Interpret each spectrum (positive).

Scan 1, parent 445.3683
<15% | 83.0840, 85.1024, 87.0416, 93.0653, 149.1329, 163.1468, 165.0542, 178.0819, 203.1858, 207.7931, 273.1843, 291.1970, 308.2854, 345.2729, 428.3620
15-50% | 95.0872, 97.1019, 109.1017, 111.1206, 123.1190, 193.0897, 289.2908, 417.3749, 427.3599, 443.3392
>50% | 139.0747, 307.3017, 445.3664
Ion formula probably C29H49O3+. Retention time: 9.0 min.

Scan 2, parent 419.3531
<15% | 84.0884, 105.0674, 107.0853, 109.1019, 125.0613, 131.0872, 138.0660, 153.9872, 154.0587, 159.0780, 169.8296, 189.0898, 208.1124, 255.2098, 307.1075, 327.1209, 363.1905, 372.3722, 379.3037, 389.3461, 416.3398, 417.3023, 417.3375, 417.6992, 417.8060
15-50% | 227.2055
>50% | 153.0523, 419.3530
The ion is C27H47O3+. This scan alone may not settle the call. Much of the strong signal is not assigned to this ion. Retention time: 9.0 min.

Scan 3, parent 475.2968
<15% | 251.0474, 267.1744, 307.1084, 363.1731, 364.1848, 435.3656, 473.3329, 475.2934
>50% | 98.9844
Ion formula probably C28H44O4P+. This scan alone may not settle the call. Retention time: 9.0 min.
Peak formulas, by exact mass: m/z 98.9844 H4O4P+; m/z 251.0474 C12H12O4P+; m/z 267.1744 C19H23O+; m/z 307.1084 C16H20O4P+; m/z 363.1731 C20H28O4P+; m/z 475.2934 C28H44O4P+ precursor

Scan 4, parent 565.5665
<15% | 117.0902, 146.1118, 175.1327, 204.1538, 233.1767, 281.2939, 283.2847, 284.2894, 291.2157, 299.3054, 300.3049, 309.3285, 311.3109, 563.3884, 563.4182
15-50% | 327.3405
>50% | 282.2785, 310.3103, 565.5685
[M+H]+ of C36H72N2O2; probably N-[2-(hexadecanoylamino)ethyl]octadecanamide, CCCCCCCCCCCCCCCCCC(=O)NCCNC(=O)CCCCCCCCCCCCCCC or a near isomer. Retention time: 9.0 min.
Candidates for C36H72N2O2 [M+H]+, with the chance of each: 77% N-[2-(hexadecanoylamino)ethyl]octadecanamide, CCCCCCCCCCCCCCCCCC(=O)NCCNC(=O)CCCCCCCCCCCCCCC; 23% other
Peak formulas, by exact mass: m/z 117.0902 C6H13O2+; m/z 282.2785 C18H36NO+; m/z 299.3054 C18H39N2O+; m/z 310.3103 C20H40NO+; m/z 565.5685 C36H73N2O2+ precursor

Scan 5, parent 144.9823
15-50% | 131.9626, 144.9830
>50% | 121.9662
Reads as inorganic or metal-containing ion. Retention time: 9.0 min.

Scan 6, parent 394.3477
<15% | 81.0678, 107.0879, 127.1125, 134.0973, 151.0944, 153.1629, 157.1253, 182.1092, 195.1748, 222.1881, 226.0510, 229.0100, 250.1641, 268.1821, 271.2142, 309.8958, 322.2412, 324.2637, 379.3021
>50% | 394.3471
Ion formula probably C28H44N+. This scan alone may not settle the call. Retention time: 9.0 min.

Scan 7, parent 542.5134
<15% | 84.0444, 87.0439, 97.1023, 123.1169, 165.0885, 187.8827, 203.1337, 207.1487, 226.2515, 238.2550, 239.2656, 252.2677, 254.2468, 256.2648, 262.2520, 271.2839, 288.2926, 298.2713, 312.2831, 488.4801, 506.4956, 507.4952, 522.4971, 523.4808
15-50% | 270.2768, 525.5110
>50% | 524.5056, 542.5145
The ion is C33H68NO4+. This scan alone may not settle the call. Retention time: 9.1 min.

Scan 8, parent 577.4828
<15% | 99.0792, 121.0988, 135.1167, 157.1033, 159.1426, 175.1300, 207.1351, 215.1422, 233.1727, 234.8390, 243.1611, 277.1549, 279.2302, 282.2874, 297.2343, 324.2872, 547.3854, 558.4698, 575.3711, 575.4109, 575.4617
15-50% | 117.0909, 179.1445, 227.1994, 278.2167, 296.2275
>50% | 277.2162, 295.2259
Ion formula probably C36H65O5+. This scan alone may not settle the call. Retention time: 9.1 min.
Peak formulas, by exact mass: m/z 117.0909 C6H13O2+; m/z 135.1167 C10H15+; m/z 215.1422 C15H19O+; m/z 277.2162 C18H29O2+; m/z 295.2259 C18H31O3+

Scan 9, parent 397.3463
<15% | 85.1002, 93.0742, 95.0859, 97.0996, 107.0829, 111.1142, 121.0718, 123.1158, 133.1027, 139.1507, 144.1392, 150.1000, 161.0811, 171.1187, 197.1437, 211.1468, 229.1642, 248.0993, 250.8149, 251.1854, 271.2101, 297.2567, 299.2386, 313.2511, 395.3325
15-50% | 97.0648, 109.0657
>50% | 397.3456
Ion formula probably C28H45O+. Retention time: 9.1 min.

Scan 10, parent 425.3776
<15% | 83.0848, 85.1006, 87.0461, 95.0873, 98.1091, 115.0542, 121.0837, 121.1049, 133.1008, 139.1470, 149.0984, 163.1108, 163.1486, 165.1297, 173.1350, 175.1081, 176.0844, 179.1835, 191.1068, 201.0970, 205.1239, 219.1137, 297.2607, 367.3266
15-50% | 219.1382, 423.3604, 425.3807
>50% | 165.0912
Ion formula probably C30H49O+. Much of the strong signal is not assigned to this ion. Retention time: 9.1 min.

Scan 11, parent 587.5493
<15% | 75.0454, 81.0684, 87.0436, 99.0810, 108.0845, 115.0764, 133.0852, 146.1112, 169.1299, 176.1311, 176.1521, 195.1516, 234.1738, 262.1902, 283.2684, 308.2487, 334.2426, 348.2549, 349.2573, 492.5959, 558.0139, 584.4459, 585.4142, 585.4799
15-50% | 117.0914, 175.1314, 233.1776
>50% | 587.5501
Ion formula probably C36H72N2NaO2+. This ion alone may not settle the call. Retention time: 9.1 min.

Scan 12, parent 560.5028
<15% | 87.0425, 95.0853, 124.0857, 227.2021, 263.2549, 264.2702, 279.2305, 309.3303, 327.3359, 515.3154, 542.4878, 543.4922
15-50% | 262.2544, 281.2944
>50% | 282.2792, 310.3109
A weak lead: Cer 36:4;O2, C36H65NO3, [M+H]+. Retention time: 9.1 min.
Peak formulas, by exact mass: m/z 95.0853 C7H11+; m/z 282.2792 C18H36NO+; m/z 310.3109 C20H40NO+

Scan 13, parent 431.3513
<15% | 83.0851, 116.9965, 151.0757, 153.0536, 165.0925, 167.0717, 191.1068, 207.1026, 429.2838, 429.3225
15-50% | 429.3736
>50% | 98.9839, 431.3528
Ion formula probably C28H47O3+. This scan alone may not settle the call. Much of the strong signal is not assigned to this ion. Retention time: 9.1 min.

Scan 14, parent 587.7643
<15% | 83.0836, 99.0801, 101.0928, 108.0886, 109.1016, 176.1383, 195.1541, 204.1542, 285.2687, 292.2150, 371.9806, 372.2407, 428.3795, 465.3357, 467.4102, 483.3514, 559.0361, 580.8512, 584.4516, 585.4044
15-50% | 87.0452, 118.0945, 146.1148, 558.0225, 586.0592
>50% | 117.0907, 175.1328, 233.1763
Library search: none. Formula: undetermined. Low-mass fragments fit 117.0907 C6H13O2+, 109.1016 C8H13+, 99.0801 C6H11O+. Retention time: 9.1 min.

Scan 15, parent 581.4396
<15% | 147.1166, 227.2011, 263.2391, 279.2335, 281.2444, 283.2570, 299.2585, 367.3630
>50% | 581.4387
Ion formula probably C32H62NaO7+. This ion alone may not settle the call. Retention time: 9.2 min.
Peak formulas, by exact mass: m/z 147.1166 C11H15+; m/z 227.2011 C14H27O2+; m/z 281.2444 C16H34NaO2+; m/z 299.2585 C18H35O3+; m/z 581.4387 C32H62NaO7+ precursor

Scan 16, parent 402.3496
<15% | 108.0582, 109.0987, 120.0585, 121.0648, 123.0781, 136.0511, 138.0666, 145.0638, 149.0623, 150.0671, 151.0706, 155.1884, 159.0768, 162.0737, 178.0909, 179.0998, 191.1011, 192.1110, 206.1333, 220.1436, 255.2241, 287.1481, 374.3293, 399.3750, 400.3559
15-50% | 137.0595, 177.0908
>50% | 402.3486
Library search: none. Formula: undetermined. Low-mass fragments fit 159.0768 C6H11N2O3+, 138.0666 C6H8N3O+, 121.0648 C8H9O+. Retention time: 9.2 min.

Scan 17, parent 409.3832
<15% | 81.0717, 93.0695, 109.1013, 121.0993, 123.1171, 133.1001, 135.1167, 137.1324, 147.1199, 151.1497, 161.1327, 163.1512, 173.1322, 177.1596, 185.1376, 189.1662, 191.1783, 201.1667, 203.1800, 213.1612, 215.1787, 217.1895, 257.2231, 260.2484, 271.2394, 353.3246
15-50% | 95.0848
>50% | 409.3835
The ion is C30H49+. Retention time: 9.2 min.

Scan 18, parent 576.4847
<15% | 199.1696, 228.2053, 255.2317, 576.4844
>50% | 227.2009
Tentatively CCCCCCCCCCCC(=O)OCCOCCOCCOCCOC(=O)CCCCCCCCCCC or a related isomer (C32H62O7, [M+NH4]+). Likely class: Glycerolipids. Retention time: 9.2 min.
Candidates for C32H62O7 [M+NH4]+, with the chance of each: 66% CCCCCCCCCCCC(=O)OCCOCCOCCOCCOC(=O)CCCCCCCCCCC; 34% other
Peak formulas, by exact mass: m/z 199.1696 C12H23O2+; m/z 227.2009 C14H27O2+; m/z 255.2317 C16H31O2+; m/z 576.4844 C32H66NO7+ precursor

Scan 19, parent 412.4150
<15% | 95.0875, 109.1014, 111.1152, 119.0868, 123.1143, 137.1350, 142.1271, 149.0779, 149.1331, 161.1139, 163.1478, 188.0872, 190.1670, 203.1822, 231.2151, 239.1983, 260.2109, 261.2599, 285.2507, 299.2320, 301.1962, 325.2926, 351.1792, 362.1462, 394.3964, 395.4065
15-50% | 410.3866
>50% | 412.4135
Ion formula probably C26H54NO2+. This scan alone may not settle the call. Retention time: 9.2 min.

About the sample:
Organism or sample type: Homo sapiens
Instrument: maXis impact HD
Sample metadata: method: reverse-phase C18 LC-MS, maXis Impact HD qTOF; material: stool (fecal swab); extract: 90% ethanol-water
Project: American Gut Phase 1 - Metabolomics
Keywords: human, stool, fecal, metabolome
